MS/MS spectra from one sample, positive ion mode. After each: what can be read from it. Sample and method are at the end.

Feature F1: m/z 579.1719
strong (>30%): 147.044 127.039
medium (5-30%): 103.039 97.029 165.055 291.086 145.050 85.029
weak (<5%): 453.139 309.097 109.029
Tentatively Cc1occc(=O)c1OC1OC(COC(=O)CC(C)(O)CC(=O)O)C(O)C(OC(=O)C=Cc2ccc(O)cc2)C1O or a related isomer (C27H30O14, [M+H]+). Class: Saccharolipids. Estimated probability 0.52. Retention time: 5.1 min.
Candidates for C27H30O14 [M+H]+, with the chance of each: Cc1occc(=O)c1OC1OC(COC(=O)CC(C)(O)CC(=O)O)C(O)C(OC(=O)C=Cc2ccc(O)cc2)C1O (0.27); Cc1occc(=O)c1OC1OC(COC(=O)CC(C)(O)CC(=O)O)C(OC(=O)C=Cc2ccc(O)cc2)C(O)C1O (0.14); Cc1occc(=O)c1OC1OC(COC(=O)CC(C)(O)CC(=O)O)C(O)C(O)C1OC(=O)C=Cc1ccc(O)cc1 (0.13); not listed (0.46)
Fragment ions: 453.139 C21H25O11+; 309.097 C15H17O7+; 291.086 C15H15O6+; 165.055 C9H9O3+; 147.044 C9H7O2+; 145.050 C6H9O4+; 127.039 C6H7O3+; 103.039 C4H7O3+; 97.029 C5H5O2+; 85.029 C4H5O2+

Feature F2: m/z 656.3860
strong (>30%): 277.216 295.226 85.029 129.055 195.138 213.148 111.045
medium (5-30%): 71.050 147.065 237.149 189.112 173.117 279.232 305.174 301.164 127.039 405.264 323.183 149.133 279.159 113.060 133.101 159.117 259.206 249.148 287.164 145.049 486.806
Tentative composition C30H58NO14+. Estimated probability 0.51. Retention time: 5.2 min.
Fragment ions: 305.174 C18H25O4+; 301.164 C15H25O6+; 295.226 C18H31O3+; 279.232 C18H31O2+; 279.159 C16H23O4+; 277.216 C18H29O2+; 259.206 C18H27O+; 249.148 C15H21O3+; 237.149 C14H21O3+; 213.148 C12H21O3+; 195.138 C12H19O2+; 189.112 C9H17O4+; 173.117 C9H17O3+; 159.117 C12H15+; 149.133 C11H17+; 147.065 C6H11O4+; 133.101 C10H13+; 129.055 C6H9O3+; 127.039 C6H7O3+; 113.060 C6H9O2+; 111.045 C6H7O2+; 85.029 C4H5O2+; 71.050 C4H7O+

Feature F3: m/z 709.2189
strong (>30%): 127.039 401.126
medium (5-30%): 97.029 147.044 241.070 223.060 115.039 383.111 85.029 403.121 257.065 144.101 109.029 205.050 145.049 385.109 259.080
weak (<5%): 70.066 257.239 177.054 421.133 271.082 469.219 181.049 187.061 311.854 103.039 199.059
Likely formula C29H40O20 ([M+H]+, ion C29H41O20+). Class: Saccharolipids. Estimated probability 0.84. Retention time: 5.1 min.
Fragment ions: 385.109 C24H17O5+; 271.082 C12H15O7+; 241.070 C11H13O6+; 223.060 C11H11O5+; 205.050 C11H9O4+; 177.054 C10H9O3+; 147.044 C9H7O2+; 145.049 C6H9O4+; 127.039 C6H7O3+; 115.039 C5H7O3+; 109.029 C6H5O2+; 97.029 C5H5O2+; 85.029 C4H5O2+

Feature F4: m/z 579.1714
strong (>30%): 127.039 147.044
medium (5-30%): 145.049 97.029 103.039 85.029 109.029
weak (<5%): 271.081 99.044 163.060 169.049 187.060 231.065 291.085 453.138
Tentatively Cc1occc(=O)c1OC1OC(COC(=O)CC(C)(O)CC(=O)O)C(O)C(OC(=O)C=Cc2ccc(O)cc2)C1O or a related isomer (C27H30O14, [M+H]+). Class: Saccharolipids. Estimated probability 0.52. Retention time: 5.2 min.
Candidates for C27H30O14 [M+H]+, with the chance of each: Cc1occc(=O)c1OC1OC(COC(=O)CC(C)(O)CC(=O)O)C(O)C(OC(=O)C=Cc2ccc(O)cc2)C1O (0.27); Cc1occc(=O)c1OC1OC(COC(=O)CC(C)(O)CC(=O)O)C(OC(=O)C=Cc2ccc(O)cc2)C(O)C1O (0.14); Cc1occc(=O)c1OC1OC(COC(=O)CC(C)(O)CC(=O)O)C(O)C(O)C1OC(=O)C=Cc1ccc(O)cc1 (0.13); not listed (0.46)
Fragment ions: 147.044 C9H7O2+; 145.049 C6H9O4+; 127.039 C6H7O3+; 109.029 C6H5O2+; 103.039 C4H7O3+; 97.029 C5H5O2+; 85.029 C4H5O2+

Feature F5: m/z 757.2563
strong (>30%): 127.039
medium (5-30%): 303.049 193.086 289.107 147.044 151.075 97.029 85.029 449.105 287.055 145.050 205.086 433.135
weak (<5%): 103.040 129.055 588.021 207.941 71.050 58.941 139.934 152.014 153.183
Small ions: 127.039 C6H7O3+, 97.029 C5H5O2+, 85.029 C4H5O2+. Retention time: 5.2 min.

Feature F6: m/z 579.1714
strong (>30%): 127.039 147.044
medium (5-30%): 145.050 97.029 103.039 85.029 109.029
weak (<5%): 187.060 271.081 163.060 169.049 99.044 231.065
Tentatively Cc1occc(=O)c1OC1OC(COC(=O)CC(C)(O)CC(=O)O)C(O)C(OC(=O)C=Cc2ccc(O)cc2)C1O or a related isomer (C27H30O14, [M+H]+). Class: Saccharolipids. Estimated probability 0.52. Retention time: 5.2 min.
Candidates for C27H30O14 [M+H]+, with the chance of each: Cc1occc(=O)c1OC1OC(COC(=O)CC(C)(O)CC(=O)O)C(O)C(OC(=O)C=Cc2ccc(O)cc2)C1O (0.27); Cc1occc(=O)c1OC1OC(COC(=O)CC(C)(O)CC(=O)O)C(OC(=O)C=Cc2ccc(O)cc2)C(O)C1O (0.14); Cc1occc(=O)c1OC1OC(COC(=O)CC(C)(O)CC(=O)O)C(O)C(O)C1OC(=O)C=Cc1ccc(O)cc1 (0.13); not listed (0.46)
Fragment ions: 147.044 C9H7O2+; 145.050 C6H9O4+; 127.039 C6H7O3+; 109.029 C6H5O2+; 103.039 C4H7O3+; 97.029 C5H5O2+; 85.029 C4H5O2+

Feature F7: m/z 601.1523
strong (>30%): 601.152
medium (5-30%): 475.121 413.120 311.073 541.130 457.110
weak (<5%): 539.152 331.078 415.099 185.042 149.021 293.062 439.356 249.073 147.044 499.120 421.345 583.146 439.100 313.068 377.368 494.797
Tentatively Cc1occc(=O)c1OC1OC(COC(=O)CC(C)(O)CC(=O)O)C(OC(=O)C=Cc2ccc(O)cc2)C(O)C1O or a related isomer (C27H30O14, [M+Na]+). Class: Saccharolipids. Estimated probability 0.52. Retention time: 5.1 min.
Candidates for C27H30O14 [M+Na]+, with the chance of each: Cc1occc(=O)c1OC1OC(COC(=O)CC(C)(O)CC(=O)O)C(OC(=O)C=Cc2ccc(O)cc2)C(O)C1O (0.23); Cc1occc(=O)c1OC1OC(COC(=O)CC(C)(O)CC(=O)O)C(O)C(OC(=O)C=Cc2ccc(O)cc2)C1O (0.21); Cc1occc(=O)c1OC1OC(COC(=O)CC(C)(O)CC(=O)O)C(O)C(O)C1OC(=O)C=Cc1ccc(O)cc1 (0.17); not listed (0.39)
Fragment ions: 601.152 C27H30NaO14+ precursor; 539.152 C26H28NaO11+ (loss of CH2O3); 475.121 C21H24NaO11+; 457.110 C21H22NaO10+; 413.120 C20H22NaO8+; 331.078 C15H16NaO7+; 249.073 C11H14NaO5+; 185.042 C6H10NaO5+; 149.021 C6H6NaO3+

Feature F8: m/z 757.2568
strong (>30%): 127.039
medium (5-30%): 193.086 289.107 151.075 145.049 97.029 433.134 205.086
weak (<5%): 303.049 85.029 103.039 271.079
Small ions: 127.039 C6H7O3+, 97.029 C5H5O2+. Ranked ion formulas (unconfirmed): C38H42N2NaO13+, score 0.26. Retention time: 5.2 min.

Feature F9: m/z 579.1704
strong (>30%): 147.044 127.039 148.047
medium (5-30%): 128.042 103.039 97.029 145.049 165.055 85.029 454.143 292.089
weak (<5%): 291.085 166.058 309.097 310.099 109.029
Tentatively Cc1occc(=O)c1OC1OC(COC(=O)CC(C)(O)CC(=O)O)C(O)C(OC(=O)C=Cc2ccc(O)cc2)C1O or a related isomer (C27H30O14, [M+H]+). Class: Saccharolipids. Estimated probability 0.52. Retention time: 5.1 min.
Candidates for C27H30O14 [M+H]+, with the chance of each: Cc1occc(=O)c1OC1OC(COC(=O)CC(C)(O)CC(=O)O)C(O)C(OC(=O)C=Cc2ccc(O)cc2)C1O (0.27); Cc1occc(=O)c1OC1OC(COC(=O)CC(C)(O)CC(=O)O)C(OC(=O)C=Cc2ccc(O)cc2)C(O)C1O (0.14); Cc1occc(=O)c1OC1OC(COC(=O)CC(C)(O)CC(=O)O)C(O)C(O)C1OC(=O)C=Cc1ccc(O)cc1 (0.13); not listed (0.46)
Fragment ions: 165.055 C9H9O3+; 147.044 C9H7O2+; 145.049 C6H9O4+; 127.039 C6H7O3+; 103.039 C4H7O3+; 97.029 C5H5O2+; 85.029 C4H5O2+

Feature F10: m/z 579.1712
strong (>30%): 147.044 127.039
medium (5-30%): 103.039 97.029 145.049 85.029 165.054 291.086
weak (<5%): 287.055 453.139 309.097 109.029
Tentatively Cc1occc(=O)c1OC1OC(COC(=O)CC(C)(O)CC(=O)O)C(O)C(OC(=O)C=Cc2ccc(O)cc2)C1O or a related isomer (C27H30O14, [M+H]+). Class: Saccharolipids. Estimated probability 0.52. Retention time: 5.2 min.
Candidates for C27H30O14 [M+H]+, with the chance of each: Cc1occc(=O)c1OC1OC(COC(=O)CC(C)(O)CC(=O)O)C(O)C(OC(=O)C=Cc2ccc(O)cc2)C1O (0.27); Cc1occc(=O)c1OC1OC(COC(=O)CC(C)(O)CC(=O)O)C(OC(=O)C=Cc2ccc(O)cc2)C(O)C1O (0.14); Cc1occc(=O)c1OC1OC(COC(=O)CC(C)(O)CC(=O)O)C(O)C(O)C1OC(=O)C=Cc1ccc(O)cc1 (0.13); not listed (0.46)
Fragment ions: 453.139 C21H25O11+; 291.086 C15H15O6+; 287.055 C15H11O6+; 165.054 C9H9O3+; 147.044 C9H7O2+; 145.049 C6H9O4+; 127.039 C6H7O3+; 103.039 C4H7O3+; 97.029 C5H5O2+; 85.029 C4H5O2+

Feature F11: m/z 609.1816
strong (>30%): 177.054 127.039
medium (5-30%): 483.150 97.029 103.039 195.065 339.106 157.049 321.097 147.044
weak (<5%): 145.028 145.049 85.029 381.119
Likely formula C28H32O15 ([M+H]+, ion C28H33O15+). Estimated probability 0.75. Retention time: 5.2 min.
Fragment ions: 483.150 C22H27O12+; 321.097 C16H17O7+; 195.065 C10H11O4+; 177.054 C10H9O3+; 157.049 C7H9O4+; 147.044 C9H7O2+; 145.049 C6H9O4+; 145.028 C9H5O2+; 127.039 C6H7O3+; 103.039 C4H7O3+; 97.029 C5H5O2+; 85.029 C4H5O2+

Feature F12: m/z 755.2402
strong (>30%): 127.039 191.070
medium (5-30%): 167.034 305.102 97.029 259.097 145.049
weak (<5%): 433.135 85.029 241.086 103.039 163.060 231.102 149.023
Tentative composition C34H43O19+. Estimated probability 0.77. Retention time: 5.2 min.
Fragment ions: 433.135 C18H25O12+; 305.102 C16H17O6+; 259.097 C15H15O4+; 191.070 C11H11O3+; 167.034 C8H7O4+; 145.049 C6H9O4+; 127.039 C6H7O3+; 97.029 C5H5O2+

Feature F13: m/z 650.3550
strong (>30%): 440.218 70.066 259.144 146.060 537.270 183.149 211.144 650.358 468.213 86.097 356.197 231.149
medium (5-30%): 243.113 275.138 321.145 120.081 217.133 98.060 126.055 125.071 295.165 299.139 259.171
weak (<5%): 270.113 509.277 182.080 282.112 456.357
Tentative composition C35H48N5O7+. Estimated probability 0.74. Retention time: 5.2 min.
Fragment ions: 650.358 C35H48N5O7+ precursor; 537.270 C29H37N4O6+; 509.277 C28H37N4O5+; 468.213 C25H30N3O6+; 440.218 C24H30N3O5+; 356.197 C20H26N3O3+; 321.145 C16H21N2O5+; 299.139 C17H19N2O3+; 295.165 C15H23N2O4+; 275.138 C13H17N5O2+•; 270.113 C16H16NO3+; 259.144 C15H19N2O2+; 243.113 C14H15N2O2+; 231.149 C14H19N2O+; 217.133 C13H17N2O+; 211.144 C11H19N2O2+; 183.149 C10H19N2O+; 146.060 C9H8NO+; 126.055 C6H8NO2+; 125.071 C6H9N2O+; 120.081 C8H10N+; 98.060 C5H8NO+; 86.097 C5H12N+; 70.066 C4H8N+

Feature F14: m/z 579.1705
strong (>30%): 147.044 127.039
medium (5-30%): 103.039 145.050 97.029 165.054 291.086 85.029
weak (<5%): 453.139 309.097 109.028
Tentatively Cc1occc(=O)c1OC1OC(COC(=O)CC(C)(O)CC(=O)O)C(O)C(OC(=O)C=Cc2ccc(O)cc2)C1O or a related isomer (C27H30O14, [M+H]+). Class: Saccharolipids. Estimated probability 0.52. Retention time: 5.1 min.
Candidates for C27H30O14 [M+H]+, with the chance of each: Cc1occc(=O)c1OC1OC(COC(=O)CC(C)(O)CC(=O)O)C(O)C(OC(=O)C=Cc2ccc(O)cc2)C1O (0.27); Cc1occc(=O)c1OC1OC(COC(=O)CC(C)(O)CC(=O)O)C(OC(=O)C=Cc2ccc(O)cc2)C(O)C1O (0.14); Cc1occc(=O)c1OC1OC(COC(=O)CC(C)(O)CC(=O)O)C(O)C(O)C1OC(=O)C=Cc1ccc(O)cc1 (0.13); not listed (0.46)
Fragment ions: 291.086 C15H15O6+; 165.054 C9H9O3+; 147.044 C9H7O2+; 145.050 C6H9O4+; 127.039 C6H7O3+; 103.039 C4H7O3+; 97.029 C5H5O2+; 85.029 C4H5O2+

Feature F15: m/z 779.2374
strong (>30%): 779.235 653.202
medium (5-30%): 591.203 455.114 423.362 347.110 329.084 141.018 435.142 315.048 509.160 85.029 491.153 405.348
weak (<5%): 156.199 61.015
Tentative composition C31H48KO20+. Another ion of the same compound would help confirm this. Retention time: 5.2 min.

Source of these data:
Organism: Styphnolobium japonicum
Acquired on: Orbitrap Fusion
Study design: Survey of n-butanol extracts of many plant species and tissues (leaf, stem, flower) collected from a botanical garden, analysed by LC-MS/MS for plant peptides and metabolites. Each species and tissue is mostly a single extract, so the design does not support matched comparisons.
Setting: botanical garden, adult live plants
Project: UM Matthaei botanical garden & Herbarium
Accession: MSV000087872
